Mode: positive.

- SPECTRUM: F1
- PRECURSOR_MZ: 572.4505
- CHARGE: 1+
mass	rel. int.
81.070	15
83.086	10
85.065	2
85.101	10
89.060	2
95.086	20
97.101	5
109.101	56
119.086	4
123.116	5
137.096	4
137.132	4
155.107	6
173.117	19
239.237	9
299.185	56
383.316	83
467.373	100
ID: Ion formula probably C32H62NO7+. It comes off at 6.1 min.
Annotated peaks: 467.373 C28H51O5+; 383.316 C23H43O4+; 299.185 C16H27O5+; 239.237 C16H31O+; 173.117 C9H17O3+; 155.107 C9H15O2+; 137.096 C9H13O+; 123.116 C9H15+; 119.086 C9H11+; 109.101 C8H13+; 97.101 C7H13+; 95.086 C7H11+; 85.101 C6H13+; 83.086 C6H11+; 81.070 C6H9+

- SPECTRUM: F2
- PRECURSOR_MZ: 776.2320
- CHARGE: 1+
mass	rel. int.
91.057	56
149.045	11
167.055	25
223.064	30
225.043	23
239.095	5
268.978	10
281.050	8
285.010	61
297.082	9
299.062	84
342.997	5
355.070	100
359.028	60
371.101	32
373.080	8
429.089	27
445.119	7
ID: Reads as siloxane background ion. It comes off at 6.1 min.

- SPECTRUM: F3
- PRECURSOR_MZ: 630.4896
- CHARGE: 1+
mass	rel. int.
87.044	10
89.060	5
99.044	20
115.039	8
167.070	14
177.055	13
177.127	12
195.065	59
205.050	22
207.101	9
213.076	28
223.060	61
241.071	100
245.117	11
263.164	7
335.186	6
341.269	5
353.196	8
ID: Fragments with one fitting formula: 115.039 C5H7O3+, 87.044 C4H7O2+. It comes off at 6.1 min.

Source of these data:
Mass spectrometer: Q Exactive
This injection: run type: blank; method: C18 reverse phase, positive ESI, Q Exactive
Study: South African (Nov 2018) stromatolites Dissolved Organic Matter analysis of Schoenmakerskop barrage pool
